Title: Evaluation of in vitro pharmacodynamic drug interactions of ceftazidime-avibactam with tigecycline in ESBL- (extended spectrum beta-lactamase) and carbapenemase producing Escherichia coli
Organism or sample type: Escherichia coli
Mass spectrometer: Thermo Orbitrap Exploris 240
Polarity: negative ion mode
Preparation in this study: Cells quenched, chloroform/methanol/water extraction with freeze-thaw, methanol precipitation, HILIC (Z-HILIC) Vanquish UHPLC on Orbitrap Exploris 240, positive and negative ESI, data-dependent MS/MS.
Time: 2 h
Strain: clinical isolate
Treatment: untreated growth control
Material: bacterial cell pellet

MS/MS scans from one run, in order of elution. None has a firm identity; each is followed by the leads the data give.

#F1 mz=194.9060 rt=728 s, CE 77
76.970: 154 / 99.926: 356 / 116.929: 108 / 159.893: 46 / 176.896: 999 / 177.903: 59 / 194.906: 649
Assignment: Likely inorganic or metal-containing ion. Estimated probability 0.80.

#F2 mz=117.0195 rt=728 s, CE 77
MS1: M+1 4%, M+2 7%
73.030: 999 C3H5O2- (loss of CO2) / 99.009: 99 C4H3O3- (loss of H2O) / 99.926: 132 / 117.020: 412 C4H5O4- precursor
Assignment: Tentatively Succinic acid, O=C(O)CCC(=O)O (C4H6O4, [M-H]-). Estimated probability 0.60.
Possible structures for C4H6O4 [M-H]- (probability): Succinic acid, O=C(O)CCC(=O)O, p=60%; not listed, p=40%

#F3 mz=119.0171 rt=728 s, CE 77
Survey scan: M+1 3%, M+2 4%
60.975: 171 CHOS- (loss of C3H6O) / 76.970: 609 CHO2S- (loss of C3H6) / 94.981: 56 / 101.006: 100 C4H5OS- (loss of H2O) / 115.057: 56 / 119.017: 999 C4H7O2S- precursor
Assignment: Best ion formula, uncertain: C4H7O2S-. Class: Sulfonyls. Estimated probability 0.51.

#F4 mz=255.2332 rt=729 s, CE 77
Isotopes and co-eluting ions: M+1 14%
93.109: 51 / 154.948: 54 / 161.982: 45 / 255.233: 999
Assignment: Ion formula C16H31O2-; adduct and structure open.

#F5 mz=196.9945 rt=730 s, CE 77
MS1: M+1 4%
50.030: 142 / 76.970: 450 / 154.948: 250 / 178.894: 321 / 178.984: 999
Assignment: Likely inorganic or metal-containing ion. Estimated probability 0.80.

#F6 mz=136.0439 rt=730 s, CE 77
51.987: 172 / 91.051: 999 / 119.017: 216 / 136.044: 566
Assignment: Best ion formula, uncertain: C4H10NO2S-. This scan alone may not settle the call.

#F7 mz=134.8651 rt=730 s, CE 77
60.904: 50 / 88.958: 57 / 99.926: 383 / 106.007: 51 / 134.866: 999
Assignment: Likely inorganic or metal-containing ion. Estimated probability 0.65. The spectrum may be mixed.

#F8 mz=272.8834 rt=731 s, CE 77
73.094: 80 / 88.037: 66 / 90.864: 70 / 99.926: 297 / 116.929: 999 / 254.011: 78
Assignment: Likely inorganic or metal-containing ion. Estimated probability 0.65.

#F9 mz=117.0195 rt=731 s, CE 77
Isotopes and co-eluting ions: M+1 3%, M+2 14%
73.030: 999 C3H5O2- (loss of CO2) / 99.009: 82 C4H3O3- (loss of H2O) / 99.926: 246 / 117.020: 302 C4H5O4- precursor
Assignment: Tentatively Succinic acid, O=C(O)CCC(=O)O (C4H6O4, [M-H]-). Estimated probability 0.60.
Possible structures for C4H6O4 [M-H]- (probability): Succinic acid, O=C(O)CCC(=O)O, p=60%; not listed, p=40%

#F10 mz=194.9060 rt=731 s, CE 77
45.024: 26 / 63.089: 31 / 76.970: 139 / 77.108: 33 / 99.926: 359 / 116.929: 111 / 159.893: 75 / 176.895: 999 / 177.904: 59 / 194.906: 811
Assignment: Likely inorganic or metal-containing ion. Estimated probability 0.80.

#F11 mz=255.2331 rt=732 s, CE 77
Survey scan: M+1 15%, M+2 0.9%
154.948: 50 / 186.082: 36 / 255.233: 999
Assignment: Ion formula C16H31O2-; adduct and structure open. This scan alone may not settle the call.

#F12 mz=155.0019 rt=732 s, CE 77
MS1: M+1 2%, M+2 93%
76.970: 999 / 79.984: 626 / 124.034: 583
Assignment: Best ion formula, uncertain: C3H7O5S-.

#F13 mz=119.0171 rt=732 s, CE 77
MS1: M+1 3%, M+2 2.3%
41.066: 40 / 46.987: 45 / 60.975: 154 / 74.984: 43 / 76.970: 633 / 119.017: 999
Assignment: Likely inorganic or metal-containing ion. This scan alone may not settle the call. Estimated probability 0.78.

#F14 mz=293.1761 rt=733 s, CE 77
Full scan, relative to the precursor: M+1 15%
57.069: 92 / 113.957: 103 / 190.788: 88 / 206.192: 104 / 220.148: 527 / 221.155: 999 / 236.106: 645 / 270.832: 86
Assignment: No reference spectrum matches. Formula candidates: C17H25O4- 0.84.

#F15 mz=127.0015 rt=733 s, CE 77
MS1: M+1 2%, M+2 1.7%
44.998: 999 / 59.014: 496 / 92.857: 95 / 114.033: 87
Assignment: Reads as salt cluster ion (C3H4O4Na-). This scan alone may not settle the call. Estimated probability 0.95.

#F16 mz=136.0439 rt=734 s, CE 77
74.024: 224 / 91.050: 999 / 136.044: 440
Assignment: Best ion formula, uncertain: C4H10NO2S-. This scan alone may not settle the call.

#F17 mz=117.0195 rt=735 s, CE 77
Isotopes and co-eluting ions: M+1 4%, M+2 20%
73.030: 999 C3H5O2- (loss of CO2) / 99.009: 110 C4H3O3- (loss of H2O) / 99.926: 339 / 117.020: 363 C4H5O4- precursor
Assignment: Tentatively Succinic acid, O=C(O)CCC(=O)O (C4H6O4, [M-H]-). Estimated probability 0.60.
Possible structures for C4H6O4 [M-H]- (probability): Succinic acid, O=C(O)CCC(=O)O, p=60%; not listed, p=40%

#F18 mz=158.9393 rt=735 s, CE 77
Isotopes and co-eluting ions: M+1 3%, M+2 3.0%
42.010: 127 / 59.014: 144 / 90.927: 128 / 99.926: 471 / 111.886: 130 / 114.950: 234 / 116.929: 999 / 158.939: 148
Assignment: Likely inorganic or metal-containing ion. Estimated probability 0.80.

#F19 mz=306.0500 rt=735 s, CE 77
56.977: 225 / 78.959: 999 O3P- metaphosphate / 96.970: 501 H2O4P- dihydrogen phosphate / 128.036: 381 C5H6NO3- (loss of C4H7N2O4P) / 143.047: 604
Assignment: [M-H]- of C9H14N3O7P, probably 2'-deoxycytidine 5'-monophosphate, Nc1ccn(C2CC(O)C(COP(=O)(O)O)O2)c(=O)n1. Class: Pyrimidine nucleotides. Estimated probability 0.88. The spectrum may be mixed.
Possible structures for C9H14N3O7P [M-H]- (probability): 2'-deoxycytidine 5'-monophosphate, Nc1ccn(C2CC(O)C(COP(=O)(O)O)O2)c(=O)n1, p=88%; not listed, p=12%
